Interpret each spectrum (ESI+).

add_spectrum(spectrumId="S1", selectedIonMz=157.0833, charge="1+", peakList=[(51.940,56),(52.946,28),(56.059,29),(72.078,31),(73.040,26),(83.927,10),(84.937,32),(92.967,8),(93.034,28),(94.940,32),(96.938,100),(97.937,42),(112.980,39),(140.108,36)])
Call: No confident formula. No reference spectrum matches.

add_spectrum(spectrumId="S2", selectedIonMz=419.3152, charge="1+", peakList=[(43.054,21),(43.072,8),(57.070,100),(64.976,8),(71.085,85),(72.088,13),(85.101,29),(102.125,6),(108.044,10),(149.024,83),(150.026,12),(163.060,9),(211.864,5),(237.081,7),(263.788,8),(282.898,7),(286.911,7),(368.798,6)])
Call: Tentatively Diisononyl phthalate, CC(C)CCCCCCOC(=O)c1ccccc1C(=O)OCCCCCCC(C)C or a related isomer (C26H42O4, [M+H]+). (p = 0.68).
Ranked candidates for C26H42O4 [M+H]+: 0.37 Diisononyl phthalate, CC(C)CCCCCCOC(=O)c1ccccc1C(=O)OCCCCCCC(C)C; 0.09 Bis(3,5,5-trimethylhexyl) phthalate, CC(CCOC(=O)c1ccccc1C(=O)OCCC(C)CC(C)(C)C)CC(C)(C)C; 0.06 CC(C)CCCCCCCOC(=O)c1ccccc1C(=O)OCCCCCC(C)C; 0.03 Dinonyl phthalate, CCCCCCCCCOC(=O)c1ccccc1C(=O)OCCCCCCCCC; 0.03 bis(2,6-dimethylheptyl) benzene-1,2-dicarboxylate, CC(C)CCCC(C)COC(=O)c1ccccc1C(=O)OCC(C)CCCC(C)C; 0.42 other

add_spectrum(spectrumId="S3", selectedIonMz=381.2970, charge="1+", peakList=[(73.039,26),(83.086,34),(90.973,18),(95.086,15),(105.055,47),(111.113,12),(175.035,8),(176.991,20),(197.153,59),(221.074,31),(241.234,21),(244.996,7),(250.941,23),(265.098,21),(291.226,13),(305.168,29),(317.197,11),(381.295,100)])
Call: Small ions: 105.055 C4H9O3+, 83.086 C6H11+, 73.039 C2H5N2O+. No confident formula. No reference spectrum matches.

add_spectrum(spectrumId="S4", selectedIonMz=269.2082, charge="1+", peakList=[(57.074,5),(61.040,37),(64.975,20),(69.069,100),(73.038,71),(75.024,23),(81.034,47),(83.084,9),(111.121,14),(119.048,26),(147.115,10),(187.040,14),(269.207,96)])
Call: Small ions: 69.069 C5H9+. No confident formula. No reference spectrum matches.

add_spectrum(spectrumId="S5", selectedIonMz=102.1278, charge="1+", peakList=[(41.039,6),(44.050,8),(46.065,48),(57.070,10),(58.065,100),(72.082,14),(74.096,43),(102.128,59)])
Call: Losses from the precursor: C2H4 to 74.096, C4H8 to 46.065. [M+H]+ of C6H15N, probably Triethylamine, CCN(CC)CC. Likely class: Organonitrogen compounds. (p = 0.80).
Ranked candidates for C6H15N [M+H]+: 0.80 Triethylamine, CCN(CC)CC; 0.20 other

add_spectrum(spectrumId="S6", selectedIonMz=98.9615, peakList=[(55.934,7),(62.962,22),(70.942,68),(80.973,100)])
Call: Reads as inorganic or metal-containing ion. (p = 0.80).

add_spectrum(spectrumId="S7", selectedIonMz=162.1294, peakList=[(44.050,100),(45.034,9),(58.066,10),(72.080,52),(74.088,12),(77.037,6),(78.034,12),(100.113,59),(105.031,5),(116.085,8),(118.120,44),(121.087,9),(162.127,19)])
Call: Small ions: 72.080 C4H10N+, 58.066 C3H8N+, 44.050 C2H6N+. No confident formula. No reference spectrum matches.

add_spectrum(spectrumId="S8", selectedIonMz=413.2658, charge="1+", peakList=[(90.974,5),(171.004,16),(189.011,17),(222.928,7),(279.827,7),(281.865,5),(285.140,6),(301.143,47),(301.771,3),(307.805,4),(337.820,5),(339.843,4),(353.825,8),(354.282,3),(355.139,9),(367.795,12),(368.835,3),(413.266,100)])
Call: Ion formula C24H38NaO4+; adduct and structure open.

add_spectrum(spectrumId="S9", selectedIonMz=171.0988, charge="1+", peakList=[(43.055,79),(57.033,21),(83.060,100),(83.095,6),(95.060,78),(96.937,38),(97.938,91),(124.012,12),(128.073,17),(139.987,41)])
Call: Small ions: 95.060 C5H7N2+, 43.055 C3H7+. No confident formula. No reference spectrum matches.

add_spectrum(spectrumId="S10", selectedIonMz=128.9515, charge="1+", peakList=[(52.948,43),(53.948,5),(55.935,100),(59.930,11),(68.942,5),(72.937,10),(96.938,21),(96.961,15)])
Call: Reads as inorganic or metal-containing ion. (p = 0.80).

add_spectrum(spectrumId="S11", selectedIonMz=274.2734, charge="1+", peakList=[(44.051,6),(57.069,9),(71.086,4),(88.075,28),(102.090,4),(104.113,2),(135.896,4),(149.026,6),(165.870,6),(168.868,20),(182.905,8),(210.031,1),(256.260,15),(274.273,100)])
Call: C16H36NO2+; most likely C16H35NO2 as [M+H]+. No structure assigned.

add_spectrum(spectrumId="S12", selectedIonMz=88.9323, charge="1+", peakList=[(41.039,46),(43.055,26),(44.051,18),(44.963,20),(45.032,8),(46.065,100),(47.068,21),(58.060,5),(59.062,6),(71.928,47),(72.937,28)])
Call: Likely iron adduct ion: FeHO2+. (p = 0.97).

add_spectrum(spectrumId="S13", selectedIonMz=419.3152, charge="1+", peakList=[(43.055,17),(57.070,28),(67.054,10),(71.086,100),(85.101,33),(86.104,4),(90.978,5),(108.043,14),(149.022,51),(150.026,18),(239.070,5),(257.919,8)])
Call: Small ions: 85.101 C6H13+, 71.086 C5H11+, 57.070 C4H9+. Tentative formulas, best first: C26H43O4+ (score 0.66, explains 54%). The first would be C26H42O4 as [M+H]+. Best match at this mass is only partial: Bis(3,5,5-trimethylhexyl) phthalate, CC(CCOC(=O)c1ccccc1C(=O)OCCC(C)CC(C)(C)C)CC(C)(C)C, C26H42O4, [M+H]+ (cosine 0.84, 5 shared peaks).

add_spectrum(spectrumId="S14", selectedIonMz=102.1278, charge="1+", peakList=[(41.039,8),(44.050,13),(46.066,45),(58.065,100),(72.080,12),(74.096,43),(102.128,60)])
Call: Losses from the precursor: C2H4 to 74.096, C4H8 to 46.066. [M+H]+ of C6H15N, probably Triethylamine, CCN(CC)CC. Likely class: Organonitrogen compounds. (p = 0.80).
Ranked candidates for C6H15N [M+H]+: 0.80 Triethylamine, CCN(CC)CC; 0.20 other

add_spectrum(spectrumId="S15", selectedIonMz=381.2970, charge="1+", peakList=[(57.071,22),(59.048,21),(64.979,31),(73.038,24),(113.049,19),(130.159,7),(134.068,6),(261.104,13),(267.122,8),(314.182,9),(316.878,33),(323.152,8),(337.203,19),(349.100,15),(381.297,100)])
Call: Small ions: 73.038 C2H5N2O+, 59.048 C3H7O+, 57.071 C4H9+. No confident formula. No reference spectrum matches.

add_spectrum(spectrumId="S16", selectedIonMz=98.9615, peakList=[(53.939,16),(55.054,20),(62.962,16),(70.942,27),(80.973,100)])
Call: Reads as inorganic or metal-containing ion. (p = 0.80).

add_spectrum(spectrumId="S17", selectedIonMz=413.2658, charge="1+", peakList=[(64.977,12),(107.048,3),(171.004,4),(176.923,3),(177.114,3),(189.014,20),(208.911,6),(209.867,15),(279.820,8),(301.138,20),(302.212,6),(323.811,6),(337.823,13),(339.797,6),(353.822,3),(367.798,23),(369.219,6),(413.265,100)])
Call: Tentative composition C24H38NaO4+.

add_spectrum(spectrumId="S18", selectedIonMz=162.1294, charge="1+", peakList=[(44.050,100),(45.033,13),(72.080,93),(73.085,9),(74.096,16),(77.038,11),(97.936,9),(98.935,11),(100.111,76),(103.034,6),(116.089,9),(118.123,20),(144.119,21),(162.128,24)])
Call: Losses from the precursor: H2O to 144.119. Small ions: 100.111 C6H14N+, 72.080 C4H10N+, 44.050 C2H6N+. No confident formula. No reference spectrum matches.

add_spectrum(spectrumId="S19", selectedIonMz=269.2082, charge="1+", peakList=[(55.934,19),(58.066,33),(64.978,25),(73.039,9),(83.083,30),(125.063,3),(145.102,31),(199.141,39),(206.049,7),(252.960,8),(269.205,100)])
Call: No confident formula. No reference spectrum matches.

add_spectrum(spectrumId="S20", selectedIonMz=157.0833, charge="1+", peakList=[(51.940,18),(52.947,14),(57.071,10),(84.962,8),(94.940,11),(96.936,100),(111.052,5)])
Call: Reads as inorganic or metal-containing ion. (p = 0.80).

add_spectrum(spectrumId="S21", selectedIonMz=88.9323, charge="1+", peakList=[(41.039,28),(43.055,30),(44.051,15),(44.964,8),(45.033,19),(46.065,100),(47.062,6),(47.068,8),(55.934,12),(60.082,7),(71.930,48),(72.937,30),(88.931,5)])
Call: Likely iron adduct ion: FeHO2+. (p = 0.97).

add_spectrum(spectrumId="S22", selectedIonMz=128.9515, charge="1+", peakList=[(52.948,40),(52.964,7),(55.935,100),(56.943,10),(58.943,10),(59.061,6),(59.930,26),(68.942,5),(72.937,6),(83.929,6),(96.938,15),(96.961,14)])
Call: Reads as inorganic or metal-containing ion. (p = 0.80).

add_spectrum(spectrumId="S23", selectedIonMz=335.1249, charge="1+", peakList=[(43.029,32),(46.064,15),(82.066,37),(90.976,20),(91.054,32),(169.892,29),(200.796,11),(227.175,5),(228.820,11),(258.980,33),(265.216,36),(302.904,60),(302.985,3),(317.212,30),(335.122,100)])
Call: Small ions: 91.054 C7H7+, 82.066 C5H8N+. Commonly read as 91.054 (benzyl or tropylium), though other structures fit. No confident formula. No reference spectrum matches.

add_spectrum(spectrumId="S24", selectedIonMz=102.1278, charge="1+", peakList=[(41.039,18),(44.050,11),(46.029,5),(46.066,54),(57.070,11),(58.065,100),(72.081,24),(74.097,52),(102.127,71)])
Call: Losses from the precursor: C2H4 to 74.097, C2H7N to 57.070, C4H8 to 46.066. [M+H]+ of C6H15N, probably Triethylamine, CCN(CC)CC. (p = 0.80).
Ranked candidates for C6H15N [M+H]+: 0.80 Triethylamine, CCN(CC)CC; 0.20 other

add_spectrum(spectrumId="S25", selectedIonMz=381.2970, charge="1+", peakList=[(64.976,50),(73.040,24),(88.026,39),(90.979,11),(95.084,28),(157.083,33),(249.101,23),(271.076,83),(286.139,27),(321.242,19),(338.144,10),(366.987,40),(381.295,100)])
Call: Small ions: 95.084 C7H11+, 73.040 C2H5N2O+. No confident formula. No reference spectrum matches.

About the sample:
Organism: Homo sapiens
Mass spectrometer: 6545 Q-TOF LC/MS
Study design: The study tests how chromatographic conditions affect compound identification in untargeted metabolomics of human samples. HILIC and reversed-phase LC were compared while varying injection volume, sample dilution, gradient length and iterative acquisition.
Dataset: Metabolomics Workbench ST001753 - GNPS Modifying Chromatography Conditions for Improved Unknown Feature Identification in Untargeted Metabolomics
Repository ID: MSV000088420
